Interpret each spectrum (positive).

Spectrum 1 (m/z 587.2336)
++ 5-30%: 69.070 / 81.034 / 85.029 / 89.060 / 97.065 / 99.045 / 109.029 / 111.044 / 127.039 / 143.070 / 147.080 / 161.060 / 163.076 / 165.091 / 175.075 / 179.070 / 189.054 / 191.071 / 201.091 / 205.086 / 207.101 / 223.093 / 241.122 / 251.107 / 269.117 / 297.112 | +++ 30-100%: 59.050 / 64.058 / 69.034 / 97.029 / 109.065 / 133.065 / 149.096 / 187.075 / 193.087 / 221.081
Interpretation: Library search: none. No formula scored well. Fragments with one fitting formula: 149.096 C10H13O+, 143.070 C7H11O3+, 127.039 C6H7O3+, 111.044 C6H7O2+, 109.065 C7H9O+, 109.029 C6H5O2+, 99.045 C5H7O2+, 97.065 C6H9O+, 97.029 C5H5O2+, 89.060 C4H9O2+, 85.029 C4H5O2+, 81.034 C5H5O+, 69.070 C5H9+, 69.034 C4H5O+. Often a marker: 89.060 (polyethylene glycol unit); isomers are possible. Retention 101 s.

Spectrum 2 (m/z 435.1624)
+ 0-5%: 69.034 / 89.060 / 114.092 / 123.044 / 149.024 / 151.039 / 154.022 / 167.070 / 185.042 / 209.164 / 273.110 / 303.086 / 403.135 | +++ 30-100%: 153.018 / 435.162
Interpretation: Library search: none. No formula scored well. Fragments with one fitting formula: 114.092 C6H12NO+, 69.034 C4H5O+. Retention 101 s.

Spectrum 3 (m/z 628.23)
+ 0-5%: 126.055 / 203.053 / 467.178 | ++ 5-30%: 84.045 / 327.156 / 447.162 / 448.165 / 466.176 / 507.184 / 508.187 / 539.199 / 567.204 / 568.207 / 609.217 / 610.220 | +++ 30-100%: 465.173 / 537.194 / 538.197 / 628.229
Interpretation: C27H40NaO15+; most likely C27H40O15 as [M+Na]+. No structure assigned. What was isolated is the M+1 isotope of that ion. Retention 104 s.

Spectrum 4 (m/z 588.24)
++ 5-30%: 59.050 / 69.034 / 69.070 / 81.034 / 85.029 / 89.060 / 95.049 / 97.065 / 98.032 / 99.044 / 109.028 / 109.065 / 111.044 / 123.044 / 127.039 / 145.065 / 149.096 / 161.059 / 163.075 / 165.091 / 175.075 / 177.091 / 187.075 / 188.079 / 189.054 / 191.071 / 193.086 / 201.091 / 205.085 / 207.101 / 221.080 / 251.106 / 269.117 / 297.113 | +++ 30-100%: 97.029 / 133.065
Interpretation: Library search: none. No formula scored well. Fragments with one fitting formula: 165.091 C10H13O2+, 149.096 C10H13O+, 145.065 C10H9O+, 133.065 C9H9O+, 127.039 C6H7O3+, 123.044 C7H7O2+, 111.044 C6H7O2+, 109.065 C7H9O+, 109.028 C6H5O2+, 99.044 C5H7O2+, 97.065 C6H9O+, 97.029 C5H5O2+, 95.049 C6H7O+, 89.060 C4H9O2+, 85.029 C4H5O2+, 81.034 C5H5O+, 69.070 C5H9+, 69.034 C4H5O+. Retention 106 s.

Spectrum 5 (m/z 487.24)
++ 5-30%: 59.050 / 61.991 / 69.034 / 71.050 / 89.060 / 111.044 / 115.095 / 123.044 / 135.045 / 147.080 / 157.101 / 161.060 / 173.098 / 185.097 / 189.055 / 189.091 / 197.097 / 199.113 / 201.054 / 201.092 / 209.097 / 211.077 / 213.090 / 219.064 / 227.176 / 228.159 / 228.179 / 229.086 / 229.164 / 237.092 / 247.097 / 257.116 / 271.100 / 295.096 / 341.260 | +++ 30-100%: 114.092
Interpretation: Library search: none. No formula scored well. Fragments with one fitting formula: 157.101 C12H13+, 147.080 C10H11O+, 123.044 C7H7O2+, 114.092 C6H12NO+, 111.044 C6H7O2+, 89.060 C4H9O2+, 71.050 C4H7O+. Retention 109 s.

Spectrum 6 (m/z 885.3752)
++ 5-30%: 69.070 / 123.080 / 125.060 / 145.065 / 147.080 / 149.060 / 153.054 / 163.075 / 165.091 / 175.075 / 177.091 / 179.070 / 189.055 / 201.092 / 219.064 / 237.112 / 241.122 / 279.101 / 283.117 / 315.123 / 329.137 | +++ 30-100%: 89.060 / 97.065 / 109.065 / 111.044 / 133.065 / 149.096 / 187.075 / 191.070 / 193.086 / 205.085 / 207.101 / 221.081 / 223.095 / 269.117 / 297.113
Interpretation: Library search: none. No formula scored well. Fragments with one fitting formula: 149.096 C10H13O+, 125.060 C7H9O2+, 123.080 C8H11O+, 111.044 C6H7O2+, 109.065 C7H9O+, 97.065 C6H9O+, 89.060 C4H9O2+, 69.070 C5H9+. Often a marker: 89.060 (polyethylene glycol unit); isomers are possible. Retention 115 s.

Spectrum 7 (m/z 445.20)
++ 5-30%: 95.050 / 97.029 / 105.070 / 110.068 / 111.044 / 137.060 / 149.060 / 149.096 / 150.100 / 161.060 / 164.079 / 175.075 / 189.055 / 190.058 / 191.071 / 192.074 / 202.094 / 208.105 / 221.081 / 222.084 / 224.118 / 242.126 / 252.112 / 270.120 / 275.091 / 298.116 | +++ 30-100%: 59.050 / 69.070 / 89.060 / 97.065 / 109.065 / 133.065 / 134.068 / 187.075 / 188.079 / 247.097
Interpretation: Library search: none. No formula scored well. Fragments with one fitting formula: 149.096 C10H13O+, 137.060 C8H9O2+, 111.044 C6H7O2+, 109.065 C7H9O+, 105.070 C8H9+, 97.065 C6H9O+, 97.029 C5H5O2+, 95.050 C6H7O+, 89.060 C4H9O2+. Often a marker: 89.060 (polyethylene glycol unit); isomers are possible. Retention 116 s.

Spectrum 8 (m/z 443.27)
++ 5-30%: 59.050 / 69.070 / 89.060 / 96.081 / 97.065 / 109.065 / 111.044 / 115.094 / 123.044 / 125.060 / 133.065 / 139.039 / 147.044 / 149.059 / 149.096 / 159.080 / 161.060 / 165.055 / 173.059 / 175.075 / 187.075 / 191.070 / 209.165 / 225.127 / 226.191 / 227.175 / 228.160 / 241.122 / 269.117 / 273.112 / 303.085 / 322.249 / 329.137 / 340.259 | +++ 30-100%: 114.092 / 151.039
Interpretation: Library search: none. No formula scored well. Fragments with one fitting formula: 151.039 C8H7O3+, 139.039 C7H7O3+, 125.060 C7H9O2+, 123.044 C7H7O2+, 114.092 C6H12NO+, 111.044 C6H7O2+, 109.065 C7H9O+, 97.065 C6H9O+, 96.081 C6H10N+, 89.060 C4H9O2+, 69.070 C5H9+. Often a marker: 89.060 (polyethylene glycol unit); isomers are possible. Retention 117 s.

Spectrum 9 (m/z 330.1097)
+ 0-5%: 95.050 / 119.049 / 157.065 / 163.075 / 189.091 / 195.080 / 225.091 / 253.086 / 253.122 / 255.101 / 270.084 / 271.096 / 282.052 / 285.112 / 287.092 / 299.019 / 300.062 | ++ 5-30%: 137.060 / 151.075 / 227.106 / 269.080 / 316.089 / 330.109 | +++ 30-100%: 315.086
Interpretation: Likely metal adduct ion. Retention 119 s.

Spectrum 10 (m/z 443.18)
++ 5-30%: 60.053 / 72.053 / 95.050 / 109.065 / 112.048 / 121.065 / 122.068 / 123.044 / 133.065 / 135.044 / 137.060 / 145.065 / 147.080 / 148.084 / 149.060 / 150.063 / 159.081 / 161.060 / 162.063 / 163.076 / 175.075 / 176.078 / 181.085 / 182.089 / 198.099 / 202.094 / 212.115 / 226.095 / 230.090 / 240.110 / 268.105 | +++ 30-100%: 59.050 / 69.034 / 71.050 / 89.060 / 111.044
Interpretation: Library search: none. No formula scored well. Fragments with one fitting formula: 147.080 C10H11O+, 123.044 C7H7O2+, 121.065 C8H9O+, 111.044 C6H7O2+, 109.065 C7H9O+, 95.050 C6H7O+, 89.060 C4H9O2+, 71.050 C4H7O+, 69.034 C4H5O+. Often a marker: 89.060 (polyethylene glycol unit); isomers are possible. Retention 121 s.

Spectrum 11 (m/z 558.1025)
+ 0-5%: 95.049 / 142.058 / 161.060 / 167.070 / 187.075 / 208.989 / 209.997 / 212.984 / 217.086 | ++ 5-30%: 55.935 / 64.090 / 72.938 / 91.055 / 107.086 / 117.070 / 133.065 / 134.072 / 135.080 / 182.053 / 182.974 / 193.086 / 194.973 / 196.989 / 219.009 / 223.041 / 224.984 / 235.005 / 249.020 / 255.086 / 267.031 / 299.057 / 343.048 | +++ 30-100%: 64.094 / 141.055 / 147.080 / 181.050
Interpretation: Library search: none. No formula scored well. Fragments with one fitting formula: 147.080 C10H11O+, 141.055 C7H9O3+, 135.080 C9H11O+, 117.070 C9H9+, 107.086 C8H11+, 91.055 C7H7+. Retention 123 s.

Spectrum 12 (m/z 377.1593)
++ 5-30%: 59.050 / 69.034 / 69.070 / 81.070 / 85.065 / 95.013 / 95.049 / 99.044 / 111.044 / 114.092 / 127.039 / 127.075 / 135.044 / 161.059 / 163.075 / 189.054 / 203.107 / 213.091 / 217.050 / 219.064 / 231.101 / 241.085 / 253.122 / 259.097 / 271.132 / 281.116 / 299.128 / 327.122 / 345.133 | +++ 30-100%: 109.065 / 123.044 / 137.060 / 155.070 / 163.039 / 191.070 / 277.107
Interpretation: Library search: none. No formula scored well. Fragments with one fitting formula: 155.070 C8H11O3+, 127.075 C7H11O2+, 127.039 C6H7O3+, 123.044 C7H7O2+, 114.092 C6H12NO+, 111.044 C6H7O2+, 109.065 C7H9O+, 99.044 C5H7O2+, 95.049 C6H7O+, 95.013 C5H3O2+, 85.065 C5H9O+, 81.070 C6H9+, 69.070 C5H9+. Retention 130 s.

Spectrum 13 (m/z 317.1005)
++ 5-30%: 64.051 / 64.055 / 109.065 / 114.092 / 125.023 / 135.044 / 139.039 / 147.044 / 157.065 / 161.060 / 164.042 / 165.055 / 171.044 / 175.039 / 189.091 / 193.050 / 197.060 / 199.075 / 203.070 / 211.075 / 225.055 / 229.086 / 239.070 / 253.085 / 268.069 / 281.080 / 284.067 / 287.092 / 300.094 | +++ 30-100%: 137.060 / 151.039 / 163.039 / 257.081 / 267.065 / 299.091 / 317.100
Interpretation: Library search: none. No formula scored well. Fragments with one fitting formula: 151.039 C8H7O3+, 139.039 C7H7O3+, 125.023 C6H5O3+, 114.092 C6H12NO+, 109.065 C7H9O+. Retention 131 s.

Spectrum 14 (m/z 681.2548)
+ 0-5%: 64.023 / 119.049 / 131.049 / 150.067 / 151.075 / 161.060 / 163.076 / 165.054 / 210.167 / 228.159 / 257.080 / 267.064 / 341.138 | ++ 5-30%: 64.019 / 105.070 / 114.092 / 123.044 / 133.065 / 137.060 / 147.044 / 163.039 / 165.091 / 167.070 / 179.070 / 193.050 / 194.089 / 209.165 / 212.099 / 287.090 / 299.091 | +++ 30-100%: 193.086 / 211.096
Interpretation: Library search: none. No formula scored well. Fragments with one fitting formula: 133.065 C9H9O+, 123.044 C7H7O2+, 114.092 C6H12NO+, 105.070 C8H9+. Retention 135 s.

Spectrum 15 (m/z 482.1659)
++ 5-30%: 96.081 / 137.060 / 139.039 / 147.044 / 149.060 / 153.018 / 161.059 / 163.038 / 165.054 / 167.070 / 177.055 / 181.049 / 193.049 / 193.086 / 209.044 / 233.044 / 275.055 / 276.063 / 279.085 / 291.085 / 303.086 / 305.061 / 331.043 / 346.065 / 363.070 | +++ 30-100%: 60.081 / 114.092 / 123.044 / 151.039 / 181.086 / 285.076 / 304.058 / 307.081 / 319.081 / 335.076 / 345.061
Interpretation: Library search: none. No formula scored well. Fragments with one fitting formula: 151.039 C8H7O3+, 139.039 C7H7O3+, 123.044 C7H7O2+, 114.092 C6H12NO+, 96.081 C6H10N+. Retention 142 s.

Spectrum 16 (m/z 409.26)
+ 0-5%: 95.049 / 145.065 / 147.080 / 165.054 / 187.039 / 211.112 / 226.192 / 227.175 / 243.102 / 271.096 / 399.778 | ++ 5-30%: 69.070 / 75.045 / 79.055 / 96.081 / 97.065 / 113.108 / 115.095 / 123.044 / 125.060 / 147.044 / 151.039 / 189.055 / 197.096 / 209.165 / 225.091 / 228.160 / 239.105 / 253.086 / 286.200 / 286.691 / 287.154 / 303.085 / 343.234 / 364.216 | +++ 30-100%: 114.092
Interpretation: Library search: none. No formula scored well. Fragments with one fitting formula: 151.039 C8H7O3+, 125.060 C7H9O2+, 123.044 C7H7O2+, 114.092 C6H12NO+, 113.108 C6H13N2+, 97.065 C6H9O+, 96.081 C6H10N+, 75.045 C3H7O2+, 69.070 C5H9+. Retention 145 s.

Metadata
Source: Euphorbiaceae
MS platform: Q-Exactive Plus
Preparation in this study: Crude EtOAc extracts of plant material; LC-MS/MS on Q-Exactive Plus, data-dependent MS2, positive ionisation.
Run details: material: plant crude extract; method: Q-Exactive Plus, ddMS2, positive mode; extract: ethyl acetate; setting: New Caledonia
Dataset: New Caledonian Euphorbiaceae part2
Repository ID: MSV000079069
